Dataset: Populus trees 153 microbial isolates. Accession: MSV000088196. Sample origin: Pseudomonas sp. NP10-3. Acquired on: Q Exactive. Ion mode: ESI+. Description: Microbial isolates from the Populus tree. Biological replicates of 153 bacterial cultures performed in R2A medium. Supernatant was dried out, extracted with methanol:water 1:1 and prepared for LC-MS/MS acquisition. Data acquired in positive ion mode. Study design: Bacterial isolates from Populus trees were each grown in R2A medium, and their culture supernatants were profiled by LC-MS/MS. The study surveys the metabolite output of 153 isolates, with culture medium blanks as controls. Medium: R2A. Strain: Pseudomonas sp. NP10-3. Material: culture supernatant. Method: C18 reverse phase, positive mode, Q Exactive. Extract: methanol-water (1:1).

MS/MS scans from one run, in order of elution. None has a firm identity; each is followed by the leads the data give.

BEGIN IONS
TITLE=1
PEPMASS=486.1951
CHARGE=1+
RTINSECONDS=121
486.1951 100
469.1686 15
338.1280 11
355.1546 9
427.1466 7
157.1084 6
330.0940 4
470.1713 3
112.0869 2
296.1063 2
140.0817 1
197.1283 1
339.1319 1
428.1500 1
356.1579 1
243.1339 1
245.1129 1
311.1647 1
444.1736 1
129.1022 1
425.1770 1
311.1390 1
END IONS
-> Precursor loses NH3 to 469.1686. Small ions: 157.1084 C6H13N4O+, 140.0817 C6H10N3O+, 112.0869 C5H10N3+. No formula scored well. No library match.

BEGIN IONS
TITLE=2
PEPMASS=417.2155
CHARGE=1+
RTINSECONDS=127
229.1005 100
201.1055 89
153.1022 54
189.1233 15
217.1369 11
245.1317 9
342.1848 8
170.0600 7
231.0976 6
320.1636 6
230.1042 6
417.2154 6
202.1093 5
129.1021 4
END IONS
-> Ion C18H33N4O5S+, likely [M+H]+ of C18H32N4O5S; structure open. Class: Polypeptides.
Structure candidates for C18H32N4O5S [M+H]+, most likely first: 12% CSCCC(NC(=O)C1CCCN1)C(=O)NC(CC(C)C)C(=O)NCC(=O)O (in silico); 88% none of these

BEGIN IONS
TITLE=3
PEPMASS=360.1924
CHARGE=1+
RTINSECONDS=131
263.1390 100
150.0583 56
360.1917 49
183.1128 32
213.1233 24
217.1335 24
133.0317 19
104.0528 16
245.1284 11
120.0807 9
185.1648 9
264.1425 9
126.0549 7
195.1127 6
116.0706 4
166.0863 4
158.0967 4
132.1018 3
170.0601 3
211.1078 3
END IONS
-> Tentatively Pro-Pro-Phe, O=C(O)C(Cc1ccccc1)NC(=O)C1CCCN1C(=O)C1CCCN1 or a related isomer (C19H25N3O4, [M+H]+). Class: Polypeptides.
Structure candidates for C19H25N3O4 [M+H]+, most likely first: 51% Pro-Pro-Phe, O=C(O)C(Cc1ccccc1)NC(=O)C1CCCN1C(=O)C1CCCN1; 7% Pro-Phe-Pro, O=C(NC(Cc1ccccc1)C(=O)N1CCCC1C(=O)O)C1CCCN1; 3% Phe-Pro-Pro, NC(Cc1ccccc1)C(=O)N1CCCC1C(=O)N1CCCC1C(=O)O; 39% none of these

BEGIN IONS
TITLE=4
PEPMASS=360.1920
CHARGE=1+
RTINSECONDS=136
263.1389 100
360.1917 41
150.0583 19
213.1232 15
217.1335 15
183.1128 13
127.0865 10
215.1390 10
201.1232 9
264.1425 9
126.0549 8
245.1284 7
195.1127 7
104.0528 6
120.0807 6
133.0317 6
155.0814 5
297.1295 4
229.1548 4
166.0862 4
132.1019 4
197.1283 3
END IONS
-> Fragment formulas: 263.1389 C14H19N2O3+, 217.1335 C13H17N2O+, 213.1232 C10H17N2O3+. Tentatively Pro-Pro-Phe, O=C(O)C(Cc1ccccc1)NC(=O)C1CCCN1C(=O)C1CCCN1 or a related isomer (C19H25N3O4, [M+H]+). Class: Polypeptides.
Structure candidates for C19H25N3O4 [M+H]+, most likely first: 53% Pro-Pro-Phe, O=C(O)C(Cc1ccccc1)NC(=O)C1CCCN1C(=O)C1CCCN1; 7% Pro-Phe-Pro, O=C(NC(Cc1ccccc1)C(=O)N1CCCC1C(=O)O)C1CCCN1; 3% Phe-Pro-Pro, NC(Cc1ccccc1)C(=O)N1CCCC1C(=O)N1CCCC1C(=O)O; 37% none of these

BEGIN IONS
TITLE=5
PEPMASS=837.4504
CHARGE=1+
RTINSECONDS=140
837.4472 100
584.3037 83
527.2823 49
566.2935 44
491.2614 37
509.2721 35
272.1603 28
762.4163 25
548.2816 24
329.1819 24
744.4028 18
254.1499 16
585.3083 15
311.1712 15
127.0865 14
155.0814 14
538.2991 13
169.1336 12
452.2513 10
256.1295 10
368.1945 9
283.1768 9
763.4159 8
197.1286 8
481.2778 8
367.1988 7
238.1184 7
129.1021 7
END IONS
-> Best ion formula, uncertain: C42H61N8O10+. This ion alone may not settle the call.

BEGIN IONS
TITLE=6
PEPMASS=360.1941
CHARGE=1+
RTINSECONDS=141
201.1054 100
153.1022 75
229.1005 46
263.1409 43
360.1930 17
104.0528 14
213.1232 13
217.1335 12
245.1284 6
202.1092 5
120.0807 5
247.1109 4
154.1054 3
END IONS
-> Fragment formulas: 201.1054 C9H17N2OS+, 153.1022 C8H13N2O+. Ion C16H30N3O4S+, likely [M+H]+ of C16H29N3O4S; structure open.

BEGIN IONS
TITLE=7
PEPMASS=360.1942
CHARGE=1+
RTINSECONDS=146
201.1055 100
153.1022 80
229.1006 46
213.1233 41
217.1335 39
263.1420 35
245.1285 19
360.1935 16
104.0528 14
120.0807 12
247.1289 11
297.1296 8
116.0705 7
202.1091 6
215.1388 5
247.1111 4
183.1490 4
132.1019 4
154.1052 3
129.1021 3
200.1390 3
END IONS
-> Ion C16H30N3O4S+, likely [M+H]+ of C16H29N3O4S; structure open.

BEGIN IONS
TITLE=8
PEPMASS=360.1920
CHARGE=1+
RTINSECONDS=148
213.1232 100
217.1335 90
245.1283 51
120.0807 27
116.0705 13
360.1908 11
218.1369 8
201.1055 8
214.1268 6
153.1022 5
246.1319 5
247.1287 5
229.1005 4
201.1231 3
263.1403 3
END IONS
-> [M+H]+ of C19H25N3O4; probably Phe-Pro-Pro, NC(Cc1ccccc1)C(=O)N1CCCC1C(=O)N1CCCC1C(=O)O or a near isomer. Class: Polypeptides.
Structure candidates for C19H25N3O4 [M+H]+, most likely first: 74% Phe-Pro-Pro, NC(Cc1ccccc1)C(=O)N1CCCC1C(=O)N1CCCC1C(=O)O; 6% Pro-Phe-Pro, O=C(NC(Cc1ccccc1)C(=O)N1CCCC1C(=O)O)C1CCCN1; 20% none of these

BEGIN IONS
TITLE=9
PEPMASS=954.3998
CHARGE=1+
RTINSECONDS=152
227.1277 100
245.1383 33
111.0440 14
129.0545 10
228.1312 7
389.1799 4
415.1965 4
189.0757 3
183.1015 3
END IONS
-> Small ions: 129.0545 C6H9O3+, 111.0440 C6H7O2+. No formula scored well. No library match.

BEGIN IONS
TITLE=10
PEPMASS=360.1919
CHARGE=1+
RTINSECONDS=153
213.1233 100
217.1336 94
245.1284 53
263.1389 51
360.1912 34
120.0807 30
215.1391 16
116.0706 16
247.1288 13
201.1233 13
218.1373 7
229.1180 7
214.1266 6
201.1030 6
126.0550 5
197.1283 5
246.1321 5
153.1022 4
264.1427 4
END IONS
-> Tentatively Pro-Phe-Pro, O=C(NC(Cc1ccccc1)C(=O)N1CCCC1C(=O)O)C1CCCN1 or a related isomer (C19H25N3O4, [M+H]+). Class: Polypeptides.
Structure candidates for C19H25N3O4 [M+H]+, most likely first: 28% Pro-Phe-Pro, O=C(NC(Cc1ccccc1)C(=O)N1CCCC1C(=O)O)C1CCCN1; 22% Phe-Pro-Pro, NC(Cc1ccccc1)C(=O)N1CCCC1C(=O)N1CCCC1C(=O)O; 50% none of these

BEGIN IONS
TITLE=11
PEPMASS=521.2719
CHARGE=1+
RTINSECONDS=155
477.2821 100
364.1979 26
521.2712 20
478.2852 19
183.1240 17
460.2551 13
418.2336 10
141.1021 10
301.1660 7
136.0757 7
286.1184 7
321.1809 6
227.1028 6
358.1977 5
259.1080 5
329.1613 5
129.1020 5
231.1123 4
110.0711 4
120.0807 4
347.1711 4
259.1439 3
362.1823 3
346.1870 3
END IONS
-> Precursor loses CO2 to 477.2821. Best ion formula, uncertain: C24H37N6O7+.

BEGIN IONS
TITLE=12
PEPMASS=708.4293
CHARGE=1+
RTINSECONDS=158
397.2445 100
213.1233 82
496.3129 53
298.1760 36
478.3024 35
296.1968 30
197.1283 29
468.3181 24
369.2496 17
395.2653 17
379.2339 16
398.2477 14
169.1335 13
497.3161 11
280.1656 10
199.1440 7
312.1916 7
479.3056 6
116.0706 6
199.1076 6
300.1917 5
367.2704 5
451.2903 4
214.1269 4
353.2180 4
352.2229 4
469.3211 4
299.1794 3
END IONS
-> [M+H]+ of C34H57N7O9; probably CC(C)C(NC(=O)C(NC(=O)C1CCCN1C(=O)C(N)C(C)O)C(C)C)C(=O)NC(C(=O)N1CCCC1C(=O)N1CCCC1C(=O)O)C(C)C or a near isomer. Class: Polypeptides.
Structure candidates for C34H57N7O9 [M+H]+, most likely first: 80% CC(C)C(NC(=O)C(NC(=O)C1CCCN1C(=O)C(N)C(C)O)C(C)C)C(=O)NC(C(=O)N1CCCC1C(=O)N1CCCC1C(=O)O)C(C)C; 20% none of these

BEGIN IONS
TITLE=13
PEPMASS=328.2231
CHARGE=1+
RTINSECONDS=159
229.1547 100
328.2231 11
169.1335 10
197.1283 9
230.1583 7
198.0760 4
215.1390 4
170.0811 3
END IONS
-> Tentatively Diprotin B, CC(C)CC(NC(=O)C1CCCN1C(=O)C(N)C(C)C)C(=O)O or a related isomer (C16H29N3O4, [M+H]+). Class: Carboxylic acids and derivatives.
Structure candidates for C16H29N3O4 [M+H]+, most likely first: 31% Diprotin B, CC(C)CC(NC(=O)C1CCCN1C(=O)C(N)C(C)C)C(=O)O; 31% CCC(C)C(NC(=O)C1CCCN1C(=O)C(N)C(C)C)C(=O)O; 38% none of these

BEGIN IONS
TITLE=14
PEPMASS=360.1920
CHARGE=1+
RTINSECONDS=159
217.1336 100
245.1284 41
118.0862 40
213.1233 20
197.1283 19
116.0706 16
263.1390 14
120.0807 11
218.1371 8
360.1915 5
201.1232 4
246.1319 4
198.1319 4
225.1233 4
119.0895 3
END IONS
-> Peaks explained: 245.1284 C14H17N2O2+, 217.1336 C13H17N2O+, 213.1233 C10H17N2O3+, 197.1283 C10H17N2O2+, 118.0862 C5H12NO2+, 116.0706 C5H10NO2+. Tentatively Pro-Phe-Pro, O=C(NC(Cc1ccccc1)C(=O)N1CCCC1C(=O)O)C1CCCN1 or a related isomer (C19H25N3O4, [M+H]+). Class: Polypeptides.
Structure candidates for C19H25N3O4 [M+H]+, most likely first: 28% Pro-Phe-Pro, O=C(NC(Cc1ccccc1)C(=O)N1CCCC1C(=O)O)C1CCCN1; 22% Phe-Pro-Pro, NC(Cc1ccccc1)C(=O)N1CCCC1C(=O)N1CCCC1C(=O)O; 50% none of these

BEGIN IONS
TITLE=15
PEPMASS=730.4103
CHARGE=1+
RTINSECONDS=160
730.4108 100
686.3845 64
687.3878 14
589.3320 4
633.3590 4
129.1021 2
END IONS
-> [M+Na]+ of C34H57N7O9; probably CC(C)C(NC(=O)C(NC(=O)C1CCCN1C(=O)C(N)C(C)O)C(C)C)C(=O)NC(C(=O)N1CCCC1C(=O)N1CCCC1C(=O)O)C(C)C or a near isomer. Class: Polypeptides. This ion alone may not settle the call.

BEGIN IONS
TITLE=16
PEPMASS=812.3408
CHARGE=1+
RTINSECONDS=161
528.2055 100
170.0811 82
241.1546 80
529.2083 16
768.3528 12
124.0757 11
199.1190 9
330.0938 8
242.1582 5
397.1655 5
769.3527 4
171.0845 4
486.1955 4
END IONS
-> Precursor loses CO2 to 768.3528. Small ions: 170.0811 C8H12NO3+, 124.0757 C7H10NO+. No formula scored well. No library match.

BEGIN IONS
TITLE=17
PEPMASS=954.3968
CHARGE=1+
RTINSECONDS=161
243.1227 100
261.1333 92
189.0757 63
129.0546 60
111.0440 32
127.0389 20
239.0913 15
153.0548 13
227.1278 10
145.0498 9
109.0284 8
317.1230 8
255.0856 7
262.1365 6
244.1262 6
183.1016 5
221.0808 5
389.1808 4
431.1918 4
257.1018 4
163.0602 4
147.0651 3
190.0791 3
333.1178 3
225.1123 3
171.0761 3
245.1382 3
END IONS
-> Small ions: 153.0548 C8H9O3+, 145.0498 C6H9O4+, 129.0546 C6H9O3+, 127.0389 C6H7O3+, 111.0440 C6H7O2+, 109.0284 C6H5O2+. No formula scored well. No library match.

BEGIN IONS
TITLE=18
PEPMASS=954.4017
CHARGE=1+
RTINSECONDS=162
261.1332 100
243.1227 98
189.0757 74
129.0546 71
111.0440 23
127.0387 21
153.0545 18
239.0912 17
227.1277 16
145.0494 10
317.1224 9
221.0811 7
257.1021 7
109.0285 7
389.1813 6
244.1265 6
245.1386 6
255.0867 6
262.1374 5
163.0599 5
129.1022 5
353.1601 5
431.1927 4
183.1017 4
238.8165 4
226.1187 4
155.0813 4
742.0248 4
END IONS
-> Small ions: 153.0545 C8H9O3+, 129.0546 C6H9O3+, 127.0387 C6H7O3+, 111.0440 C6H7O2+, 109.0285 C6H5O2+. No formula scored well. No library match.

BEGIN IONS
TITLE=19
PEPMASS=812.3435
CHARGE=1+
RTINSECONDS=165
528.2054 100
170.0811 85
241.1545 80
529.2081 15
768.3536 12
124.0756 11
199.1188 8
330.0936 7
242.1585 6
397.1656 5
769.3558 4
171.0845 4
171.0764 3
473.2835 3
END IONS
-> Precursor loses CO2 to 768.3536. Small ions: 170.0811 C8H12NO3+, 124.0756 C7H10NO+. No formula scored well. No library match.
